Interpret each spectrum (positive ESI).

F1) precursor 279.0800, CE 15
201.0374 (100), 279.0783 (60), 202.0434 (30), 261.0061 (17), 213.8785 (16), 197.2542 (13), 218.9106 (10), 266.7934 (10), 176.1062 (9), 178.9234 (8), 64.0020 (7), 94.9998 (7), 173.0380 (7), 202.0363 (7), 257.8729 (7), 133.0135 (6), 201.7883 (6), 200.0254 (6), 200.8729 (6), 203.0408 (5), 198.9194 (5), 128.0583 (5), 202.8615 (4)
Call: Ranked ion formulas (unconfirmed): C13H15N2O3S+ (54% of fragment height). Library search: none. Observed at 3.9 min.

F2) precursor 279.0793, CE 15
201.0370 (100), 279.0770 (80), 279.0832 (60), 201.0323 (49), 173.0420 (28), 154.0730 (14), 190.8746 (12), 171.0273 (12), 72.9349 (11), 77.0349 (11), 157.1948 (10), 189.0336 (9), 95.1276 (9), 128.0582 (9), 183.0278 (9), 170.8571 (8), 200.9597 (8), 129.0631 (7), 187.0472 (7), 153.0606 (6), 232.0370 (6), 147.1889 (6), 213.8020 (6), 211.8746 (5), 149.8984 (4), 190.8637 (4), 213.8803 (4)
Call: Mass differences fit C6H6 to 201.0323. Ranked ion formulas (unconfirmed): C7H16N2NaO8+ (63% of fragment height). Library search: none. Observed at 4.7 min.

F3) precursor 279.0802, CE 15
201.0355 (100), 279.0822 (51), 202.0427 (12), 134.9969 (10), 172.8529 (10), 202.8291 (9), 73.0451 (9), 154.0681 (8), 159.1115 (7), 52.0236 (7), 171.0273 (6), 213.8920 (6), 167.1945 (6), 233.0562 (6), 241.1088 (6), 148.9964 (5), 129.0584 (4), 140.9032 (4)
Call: Ranked ion formulas (unconfirmed): C13H15N2O3S+ (56% of fragment height). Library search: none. Observed at 5.4 min.

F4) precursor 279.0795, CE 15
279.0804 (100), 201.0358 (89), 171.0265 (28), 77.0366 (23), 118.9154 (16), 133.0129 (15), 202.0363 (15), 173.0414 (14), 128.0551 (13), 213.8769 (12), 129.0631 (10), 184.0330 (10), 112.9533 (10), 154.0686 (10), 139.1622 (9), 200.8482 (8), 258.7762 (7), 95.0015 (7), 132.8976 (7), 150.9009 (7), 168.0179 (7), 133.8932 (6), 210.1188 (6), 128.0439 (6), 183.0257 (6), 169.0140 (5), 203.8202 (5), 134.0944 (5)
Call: Ranked ion formulas (unconfirmed): C7H16N2NaO8+ (58% of fragment height). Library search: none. Observed at 6.9 min.

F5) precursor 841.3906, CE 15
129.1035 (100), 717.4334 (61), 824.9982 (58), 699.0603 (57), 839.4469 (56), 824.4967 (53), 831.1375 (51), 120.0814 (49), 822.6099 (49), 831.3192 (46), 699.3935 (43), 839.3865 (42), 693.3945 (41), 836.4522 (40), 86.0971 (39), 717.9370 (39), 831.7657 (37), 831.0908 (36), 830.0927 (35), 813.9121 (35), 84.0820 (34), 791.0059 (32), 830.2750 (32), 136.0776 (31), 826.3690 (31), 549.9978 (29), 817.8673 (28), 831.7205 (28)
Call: No confident formula. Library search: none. The spectrum may be mixed. Observed at 7.6 min.

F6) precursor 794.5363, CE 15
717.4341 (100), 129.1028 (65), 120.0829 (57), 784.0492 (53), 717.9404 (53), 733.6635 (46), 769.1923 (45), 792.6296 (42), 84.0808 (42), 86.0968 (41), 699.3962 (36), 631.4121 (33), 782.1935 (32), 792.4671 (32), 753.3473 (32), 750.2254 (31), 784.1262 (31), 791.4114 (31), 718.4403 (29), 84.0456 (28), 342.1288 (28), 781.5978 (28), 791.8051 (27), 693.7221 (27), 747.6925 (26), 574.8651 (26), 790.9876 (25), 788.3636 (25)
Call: No confident formula. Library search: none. The spectrum may be mixed. Observed at 7.6 min.

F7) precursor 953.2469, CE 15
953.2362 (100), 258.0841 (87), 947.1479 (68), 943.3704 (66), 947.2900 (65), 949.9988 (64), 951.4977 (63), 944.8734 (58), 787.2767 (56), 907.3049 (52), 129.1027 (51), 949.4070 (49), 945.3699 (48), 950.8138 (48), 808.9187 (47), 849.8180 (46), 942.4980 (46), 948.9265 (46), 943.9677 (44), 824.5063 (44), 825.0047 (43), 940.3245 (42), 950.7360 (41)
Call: Reads as multiply charged ion. Another ion of the same compound would help confirm this. The spectrum may be mixed. Observed at 7.7 min.

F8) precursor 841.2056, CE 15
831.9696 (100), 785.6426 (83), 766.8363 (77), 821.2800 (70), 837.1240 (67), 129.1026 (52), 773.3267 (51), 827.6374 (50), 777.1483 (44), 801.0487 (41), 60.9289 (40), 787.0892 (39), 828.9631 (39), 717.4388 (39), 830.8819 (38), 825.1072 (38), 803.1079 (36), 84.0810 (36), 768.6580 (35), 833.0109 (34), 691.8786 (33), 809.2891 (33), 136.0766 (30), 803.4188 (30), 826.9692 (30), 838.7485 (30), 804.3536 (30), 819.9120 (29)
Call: No confident formula. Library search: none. The spectrum may be mixed. Observed at 7.9 min.

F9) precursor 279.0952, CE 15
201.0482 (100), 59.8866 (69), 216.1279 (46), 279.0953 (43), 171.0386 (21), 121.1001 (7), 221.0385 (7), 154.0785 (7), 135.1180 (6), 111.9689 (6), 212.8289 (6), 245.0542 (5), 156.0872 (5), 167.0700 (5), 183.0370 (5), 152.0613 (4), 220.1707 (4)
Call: Best ion formula, uncertain: C18H16OP+. Observed at 10.5 min.

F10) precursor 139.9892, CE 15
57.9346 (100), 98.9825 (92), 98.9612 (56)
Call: Reads as inorganic or metal-containing ion. This scan alone may not settle the call. Observed at 10.7 min.

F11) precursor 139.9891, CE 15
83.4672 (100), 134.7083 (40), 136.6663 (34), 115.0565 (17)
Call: Reads as inorganic or metal-containing ion. This scan alone may not settle the call. Observed at 10.8 min.

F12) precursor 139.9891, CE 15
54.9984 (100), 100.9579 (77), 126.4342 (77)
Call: Reads as inorganic or metal-containing ion. This scan alone may not settle the call. Observed at 10.8 min.

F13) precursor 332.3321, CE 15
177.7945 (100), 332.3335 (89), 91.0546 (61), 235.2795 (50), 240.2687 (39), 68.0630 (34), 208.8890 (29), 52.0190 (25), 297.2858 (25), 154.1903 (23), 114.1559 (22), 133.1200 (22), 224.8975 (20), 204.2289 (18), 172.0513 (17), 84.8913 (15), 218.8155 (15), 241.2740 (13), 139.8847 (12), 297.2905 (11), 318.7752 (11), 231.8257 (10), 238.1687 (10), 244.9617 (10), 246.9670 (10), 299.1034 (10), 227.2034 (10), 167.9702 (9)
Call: No confident formula. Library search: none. Observed at 10.8 min.

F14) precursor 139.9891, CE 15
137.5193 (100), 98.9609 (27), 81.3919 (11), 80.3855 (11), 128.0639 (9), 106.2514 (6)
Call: Reads as inorganic or metal-containing ion. This scan alone may not settle the call. Observed at 11.0 min.

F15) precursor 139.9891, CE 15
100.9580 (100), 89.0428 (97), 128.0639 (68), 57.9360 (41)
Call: Reads as inorganic or metal-containing ion. This scan alone may not settle the call. Observed at 11.0 min.

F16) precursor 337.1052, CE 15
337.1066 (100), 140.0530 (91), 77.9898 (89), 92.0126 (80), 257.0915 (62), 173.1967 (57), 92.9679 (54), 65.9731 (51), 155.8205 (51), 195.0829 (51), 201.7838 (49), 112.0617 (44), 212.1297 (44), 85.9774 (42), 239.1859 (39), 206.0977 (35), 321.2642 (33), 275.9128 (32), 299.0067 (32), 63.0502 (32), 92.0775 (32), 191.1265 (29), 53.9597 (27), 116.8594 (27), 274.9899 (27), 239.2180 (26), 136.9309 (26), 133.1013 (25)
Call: No confident formula. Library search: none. Observed at 11.1 min.

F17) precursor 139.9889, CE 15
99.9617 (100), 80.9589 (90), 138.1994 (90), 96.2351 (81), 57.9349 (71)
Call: Reads as inorganic or metal-containing ion. This scan alone may not settle the call. Observed at 11.4 min.

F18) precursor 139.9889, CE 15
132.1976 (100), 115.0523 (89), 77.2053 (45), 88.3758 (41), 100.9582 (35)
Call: Reads as inorganic or metal-containing ion. This scan alone may not settle the call. Observed at 11.4 min.

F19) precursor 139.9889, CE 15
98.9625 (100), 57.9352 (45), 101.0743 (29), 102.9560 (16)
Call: Reads as inorganic or metal-containing ion. This scan alone may not settle the call. Observed at 11.6 min.

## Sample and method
Acquired on: Waters SYNAPT G2-S
